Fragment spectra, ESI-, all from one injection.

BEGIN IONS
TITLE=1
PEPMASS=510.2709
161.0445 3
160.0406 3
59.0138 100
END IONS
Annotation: C26H40NO9-; most likely C26H41NO9 as [M-H]-. No structure assigned. Confidence 0.72. CE 27.5.
Peak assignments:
59.0138 = C2H3O2-

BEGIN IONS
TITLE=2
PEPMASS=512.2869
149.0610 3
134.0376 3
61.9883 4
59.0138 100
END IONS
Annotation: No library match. Ranked ion formulas (unconfirmed): C26H42NO9- 0.80. The first would be C26H43NO9 as [M-H]-. Low-mass fragments fit 59.0138 C2H3O2-. CE 27.5.

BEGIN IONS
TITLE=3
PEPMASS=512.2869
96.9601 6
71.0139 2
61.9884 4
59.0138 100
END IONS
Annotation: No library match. Ranked ion formulas (unconfirmed): C27H46NO4S2- 0.17. Low-mass fragments fit 59.0138 C2H3O2-. CE 27.5.

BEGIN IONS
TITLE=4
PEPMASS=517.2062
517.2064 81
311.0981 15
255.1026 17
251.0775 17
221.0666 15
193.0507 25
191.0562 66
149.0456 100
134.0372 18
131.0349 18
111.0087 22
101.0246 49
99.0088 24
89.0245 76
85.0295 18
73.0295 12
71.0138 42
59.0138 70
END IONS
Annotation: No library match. Ranked ion formulas (unconfirmed): C27H33O10- 0.48; C20H38O13P- 0.40. Low-mass fragments fit 111.0087 C5H3O3-, 101.0246 C4H5O3-, 99.0088 C4H3O3-, 89.0245 C3H5O3-, 85.0295 C4H5O2-, 73.0295 C3H5O2-, 71.0138 C3H3O2-, 59.0138 C2H3O2-. Often a marker: 89.0245 (lactate); isomers are possible. CE 27.5.

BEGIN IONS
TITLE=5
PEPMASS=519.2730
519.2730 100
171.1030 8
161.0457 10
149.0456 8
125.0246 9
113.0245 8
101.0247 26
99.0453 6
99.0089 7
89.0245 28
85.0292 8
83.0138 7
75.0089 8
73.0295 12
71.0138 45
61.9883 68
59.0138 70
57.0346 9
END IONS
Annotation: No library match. Formula: undetermined. Low-mass fragments fit 171.1030 C9H15O3-, 125.0246 C6H5O3-, 113.0245 C5H5O3-, 101.0247 C4H5O3-, 99.0453 C5H7O2-, 99.0089 C4H3O3-, 89.0245 C3H5O3-, 85.0292 C4H5O2-, 83.0138 C4H3O2-, 75.0089 C2H3O3-, 73.0295 C3H5O2-, 71.0138 C3H3O2-, 59.0138 C2H3O2-, 57.0346 C3H5O-. Often a marker: 89.0245 (lactate); isomers are possible. CE 27.5.

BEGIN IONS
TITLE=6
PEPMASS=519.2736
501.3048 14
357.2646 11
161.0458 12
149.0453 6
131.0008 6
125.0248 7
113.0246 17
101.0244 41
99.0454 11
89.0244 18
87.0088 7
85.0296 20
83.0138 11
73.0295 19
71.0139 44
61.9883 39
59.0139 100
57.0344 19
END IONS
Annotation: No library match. Formula: undetermined. Low-mass fragments fit 125.0248 C6H5O3-, 113.0246 C5H5O3-, 101.0244 C4H5O3-, 99.0454 C5H7O2-, 89.0244 C3H5O3-, 87.0088 C3H3O3-, 85.0296 C4H5O2-, 83.0138 C4H3O2-, 73.0295 C3H5O2-, 71.0139 C3H3O2-, 59.0139 C2H3O2-, 57.0344 C3H5O-. Often a marker: 113.0246 (hexuronic acid or hexose fragment), 89.0244 (lactate); isomers are possible. CE 27.5.

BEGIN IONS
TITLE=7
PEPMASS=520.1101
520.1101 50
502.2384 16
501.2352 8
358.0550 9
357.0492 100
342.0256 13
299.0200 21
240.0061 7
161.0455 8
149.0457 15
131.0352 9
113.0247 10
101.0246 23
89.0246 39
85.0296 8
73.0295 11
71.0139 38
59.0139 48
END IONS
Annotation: C23H22NO13-; most likely C23H23NO13 as [M-H]-. No structure assigned. Confidence 0.88. CE 27.5.
Peak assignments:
59.0139 = C2H3O2-
71.0139 = C3H3O2-
73.0295 = C3H5O2-
85.0296 = C4H5O2-
89.0246 = C3H5O3-
101.0246 = C4H5O3-
113.0247 = C5H5O3-
131.0352 = C5H7O4-
149.0457 = C5H9O5-
161.0455 = C6H9O5-
357.0492 = C17H11NO8-•
520.1101 = precursor

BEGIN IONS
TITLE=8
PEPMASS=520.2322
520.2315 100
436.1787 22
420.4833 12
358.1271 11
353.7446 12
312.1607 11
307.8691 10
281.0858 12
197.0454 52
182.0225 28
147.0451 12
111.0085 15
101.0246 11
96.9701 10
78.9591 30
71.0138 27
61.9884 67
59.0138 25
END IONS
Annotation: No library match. Formula: undetermined. Low-mass fragments fit 111.0085 C5H3O3-, 101.0246 C4H5O3-, 71.0138 C3H3O2-, 59.0138 C2H3O2-. CE 27.5.

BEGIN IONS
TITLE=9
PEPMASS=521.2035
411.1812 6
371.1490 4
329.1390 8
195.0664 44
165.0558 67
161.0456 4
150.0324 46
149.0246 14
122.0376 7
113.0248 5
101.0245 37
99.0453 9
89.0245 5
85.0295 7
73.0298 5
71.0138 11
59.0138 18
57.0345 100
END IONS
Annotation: C26H33O11-; most likely C26H34O11 as [M-H]-. No structure assigned. Confidence 0.78. CE 27.5.
Peak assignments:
57.0345 = C3H5O-
59.0138 = C2H3O2-
71.0138 = C3H3O2-
73.0298 = C3H5O2-
85.0295 = C4H5O2-
89.0245 = C3H5O3-
99.0453 = C5H7O2-
101.0245 = C4H5O3-
113.0248 = C5H5O3-
149.0246 = C8H5O3-
150.0324 = C8H6O3-•
165.0558 = C9H9O3-
195.0664 = C10H11O4-
329.1390 = C19H21O5- loss of C7H12O6
371.1490 = C21H23O6- loss of C5H10O5
411.1812 = C24H27O6- loss of C2H6O5

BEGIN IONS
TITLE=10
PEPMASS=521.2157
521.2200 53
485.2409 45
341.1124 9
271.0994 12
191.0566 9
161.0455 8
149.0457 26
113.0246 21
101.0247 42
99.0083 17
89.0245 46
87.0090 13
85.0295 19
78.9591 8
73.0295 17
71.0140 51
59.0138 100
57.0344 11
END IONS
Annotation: Best ion formula, uncertain: C24H38ClO10-. Confidence 0.88. CE 27.5.
Peak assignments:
57.0344 = C3H5O-
59.0138 = C2H3O2-
71.0140 = C3H3O2-
73.0295 = C3H5O2-
78.9591 = CClO2-
85.0295 = C4H5O2-
87.0090 = C3H3O3-
89.0245 = C3H5O3-
99.0083 = C4H3O3-
101.0247 = C4H5O3-
113.0246 = C5H5O3-
149.0457 = C5H9O5-
161.0455 = C6H9O5-
191.0566 = C7H11O6-
485.2409 = C24H37O10- loss of HCl
521.2200 = precursor

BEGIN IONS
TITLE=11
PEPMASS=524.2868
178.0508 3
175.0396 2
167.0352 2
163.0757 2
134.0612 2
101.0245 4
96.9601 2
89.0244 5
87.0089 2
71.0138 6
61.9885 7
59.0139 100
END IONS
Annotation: Best ion formula, uncertain: C27H42NO9-. Confidence 0.63. CE 27.5.
Peak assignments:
59.0139 = C2H3O2-
71.0138 = C3H3O2-
89.0244 = C3H5O3-

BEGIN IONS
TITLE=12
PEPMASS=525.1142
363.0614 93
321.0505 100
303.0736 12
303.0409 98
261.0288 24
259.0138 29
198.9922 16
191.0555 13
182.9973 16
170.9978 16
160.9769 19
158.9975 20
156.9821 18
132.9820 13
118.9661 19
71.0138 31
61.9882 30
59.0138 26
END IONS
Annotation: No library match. Formula: undetermined. Losses from the precursor: C6H10O5 to 363.0614. Low-mass fragments fit 71.0138 C3H3O2-, 59.0138 C2H3O2-. CE 27.5.

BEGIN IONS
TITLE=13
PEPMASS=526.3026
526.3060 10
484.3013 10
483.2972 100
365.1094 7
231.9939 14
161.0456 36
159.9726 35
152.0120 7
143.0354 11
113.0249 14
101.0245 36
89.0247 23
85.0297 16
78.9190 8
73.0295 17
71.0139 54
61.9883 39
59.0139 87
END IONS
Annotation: Best ion formula, uncertain: C27H44NO9-. Confidence 0.80. CE 27.5.
Peak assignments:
59.0139 = C2H3O2-
71.0139 = C3H3O2-
73.0295 = C3H5O2-
85.0297 = C4H5O2-
89.0247 = C3H5O3-
101.0245 = C4H5O3-
113.0249 = C5H5O3-
143.0354 = C6H7O4-
161.0456 = C6H9O5-
483.2972 = C26H43O8- loss of HNCO
526.3060 = precursor

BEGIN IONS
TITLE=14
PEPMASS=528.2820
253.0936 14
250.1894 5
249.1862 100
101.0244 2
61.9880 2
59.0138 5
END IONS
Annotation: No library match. Formula: undetermined. CE 27.5.

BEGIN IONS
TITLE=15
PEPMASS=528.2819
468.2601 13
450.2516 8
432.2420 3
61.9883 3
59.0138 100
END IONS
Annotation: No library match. Formula: undetermined. Losses from the precursor: C2H4O2 to 468.2601. Low-mass fragments fit 59.0138 C2H3O2-. CE 27.5.

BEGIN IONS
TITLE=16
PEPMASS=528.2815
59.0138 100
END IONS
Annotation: Best ion formula, uncertain: C26H42NO10-. Confidence 0.51. CE 27.5.
Possible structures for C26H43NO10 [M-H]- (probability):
CCCCCCCCCCCC(=O)NC1C(OC(C)=O)OC(COC(C)=O)C(OC(C)=O)C1OC(C)=O 28%
other 72%
Peak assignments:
59.0138 = C2H3O2-

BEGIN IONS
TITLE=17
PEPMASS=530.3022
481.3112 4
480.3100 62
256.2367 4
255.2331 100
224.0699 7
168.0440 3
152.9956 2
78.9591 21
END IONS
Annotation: Likely the lipid LPC 16:0 (C24H50NO7P, [M+Cl]-). Confidence 0.85. CE 27.5.
Peak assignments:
255.2331 = C16H31O2-

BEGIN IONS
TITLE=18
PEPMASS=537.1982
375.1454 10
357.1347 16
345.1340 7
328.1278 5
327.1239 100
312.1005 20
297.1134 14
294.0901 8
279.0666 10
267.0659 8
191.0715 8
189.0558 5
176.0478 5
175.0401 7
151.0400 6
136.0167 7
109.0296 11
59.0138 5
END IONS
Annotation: C26H33O12-; most likely C26H34O12 as [M-H]-. No structure assigned. Confidence 0.98. CE 27.5.
Possible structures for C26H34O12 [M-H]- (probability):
COc1cc(C(O)C2COC(c3ccc(OC4OC(CO)C(O)C(O)C4O)c(OC)c3)C2CO)ccc1O 8%
Olivil 4'-O-glucoside, COc1cc(C2OCC(O)(Cc3ccc(OC4OC(CO)C(O)C(O)C4O)c(OC)c3)C2CO)ccc1O 3%
other 89%
Peak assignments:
59.0138 = C2H3O2-
109.0296 = C6H5O2-
151.0400 = C8H7O3-
175.0401 = C10H7O3-
189.0558 = C11H9O3-
191.0715 = C11H11O3-
267.0659 = C16H11O4-
279.0666 = C17H11O4-
297.1134 = C18H17O4-
312.1005 = C18H16O5-•
327.1239 = C19H19O5-
345.1340 = C19H21O6- loss of C7H12O6
357.1347 = C20H21O6- loss of C6H12O6
375.1454 = C20H23O7- loss of C6H10O5

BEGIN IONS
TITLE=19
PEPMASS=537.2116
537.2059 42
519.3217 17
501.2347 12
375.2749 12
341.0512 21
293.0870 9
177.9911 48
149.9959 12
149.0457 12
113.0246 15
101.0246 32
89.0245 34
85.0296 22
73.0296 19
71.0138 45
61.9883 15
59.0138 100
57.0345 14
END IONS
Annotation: Best ion formula, uncertain: C24H38ClO11-. Confidence 0.77. CE 27.5.
Peak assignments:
57.0345 = C3H5O-
59.0138 = C2H3O2-
71.0138 = C3H3O2-
73.0296 = C3H5O2-
85.0296 = C4H5O2-
89.0245 = C3H5O3-
101.0246 = C4H5O3-
113.0246 = C5H5O3-
149.0457 = C5H9O5-
293.0870 = C11H17O9-
501.2347 = C24H37O11- loss of HCl
537.2059 = precursor

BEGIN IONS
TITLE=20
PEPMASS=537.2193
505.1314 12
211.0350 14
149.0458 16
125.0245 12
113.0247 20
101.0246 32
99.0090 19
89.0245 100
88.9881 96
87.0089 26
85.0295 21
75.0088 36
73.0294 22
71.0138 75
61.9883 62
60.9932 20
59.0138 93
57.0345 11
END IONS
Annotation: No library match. Ranked ion formulas (unconfirmed): C24H33N4O10- 0.10. Low-mass fragments fit 149.0458 C5H9O5-, 125.0245 C6H5O3-, 113.0247 C5H5O3-, 101.0246 C4H5O3-, 99.0090 C4H3O3-, 89.0245 C3H5O3-, 87.0089 C3H3O3-, 85.0295 C4H5O2-, 75.0088 C2H3O3-, 73.0294 C3H5O2-, 71.0138 C3H3O2-, 59.0138 C2H3O2-, 57.0345 C3H5O-. Often a marker: 113.0247 (hexuronic acid or hexose fragment), 89.0245 (lactate); isomers are possible. CE 27.5.

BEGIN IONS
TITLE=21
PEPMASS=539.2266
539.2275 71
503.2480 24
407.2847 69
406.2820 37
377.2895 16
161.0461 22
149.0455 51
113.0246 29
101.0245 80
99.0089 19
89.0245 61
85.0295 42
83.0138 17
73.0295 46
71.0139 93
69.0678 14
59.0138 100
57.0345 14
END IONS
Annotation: Best ion formula, uncertain: C24H40ClO11-. Confidence 0.51. CE 27.5.
Peak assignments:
57.0345 = C3H5O-
59.0138 = C2H3O2-
71.0139 = C3H3O2-
73.0295 = C3H5O2-
83.0138 = C4H3O2-
85.0295 = C4H5O2-
89.0245 = C3H5O3-
99.0089 = C4H3O3-
101.0245 = C4H5O3-
113.0246 = C5H5O3-
149.0455 = C5H9O5-
161.0461 = C6H9O5-
503.2480 = C24H39O11- loss of HCl
539.2275 = precursor

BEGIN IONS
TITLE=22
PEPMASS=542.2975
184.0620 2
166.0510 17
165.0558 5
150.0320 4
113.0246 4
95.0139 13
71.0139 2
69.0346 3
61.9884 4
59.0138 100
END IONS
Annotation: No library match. Ranked ion formulas (unconfirmed): C27H44NO10- 0.80. Assuming C27H44NO10-: fragment formulas: 166.0510 C8H8NO3-, 165.0558 C9H9O3-, 95.0139 C5H3O2-, 59.0138 C2H3O2-. CE 27.5.

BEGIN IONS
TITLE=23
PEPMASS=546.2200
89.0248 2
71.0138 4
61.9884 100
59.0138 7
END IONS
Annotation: Best ion formula, uncertain: C24H36NO13-. Confidence 0.66. CE 27.5.
Peak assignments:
59.0138 = C2H3O2-

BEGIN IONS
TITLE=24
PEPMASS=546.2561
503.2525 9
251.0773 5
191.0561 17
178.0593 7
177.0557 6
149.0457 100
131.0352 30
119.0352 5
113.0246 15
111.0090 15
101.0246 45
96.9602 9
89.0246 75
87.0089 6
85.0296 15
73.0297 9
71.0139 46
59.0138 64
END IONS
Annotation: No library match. Ranked ion formulas (unconfirmed): C25H40NO12- 0.78; C26H44NO7S2- 0.16. Assuming C25H40NO12-: main product ions: 503.2525 C24H39O11-, 251.0773 C9H15O8-, 191.0561 C7H11O6-, 177.0557 C10H9O3-, 149.0457 C5H9O5-, 131.0352 C5H7O4-, 119.0352 C4H7O4-, 113.0246 C5H5O3-, 111.0090 C5H3O3-, 101.0246 C4H5O3-, 89.0246 C3H5O3-, 87.0089 C3H3O3-, 85.0296 C4H5O2-, 73.0297 C3H5O2-, 71.0139 C3H3O2-, 59.0138 C2H3O2-. CE 27.5.

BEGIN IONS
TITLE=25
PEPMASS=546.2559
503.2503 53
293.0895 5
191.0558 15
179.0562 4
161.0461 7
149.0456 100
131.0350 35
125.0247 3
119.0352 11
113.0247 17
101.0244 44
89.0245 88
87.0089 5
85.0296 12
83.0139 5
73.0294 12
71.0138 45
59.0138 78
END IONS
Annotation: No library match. Ranked ion formulas (unconfirmed): C25H40NO12- 0.89; C26H44NO7S2- 0.09. Assuming C25H40NO12-: assigned ions: 503.2503 C24H39O11-, 191.0558 C7H11O6-, 161.0461 C6H9O5-, 149.0456 C5H9O5-, 131.0350 C5H7O4-, 119.0352 C4H7O4-, 113.0247 C5H5O3-, 101.0244 C4H5O3-, 89.0245 C3H5O3-, 87.0089 C3H3O3-, 85.0296 C4H5O2-, 83.0139 C4H3O2-, 73.0294 C3H5O2-, 71.0138 C3H3O2-, 59.0138 C2H3O2-. Losses from the precursor: HNCO to 503.2503. CE 27.5.

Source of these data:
Species named by the depositors: Aconitum carmichaelii
Acquired on: Q Exactive
Data set: Reference metabolome of Aconitum carmichaelii, several tissues, redundant spectra removed
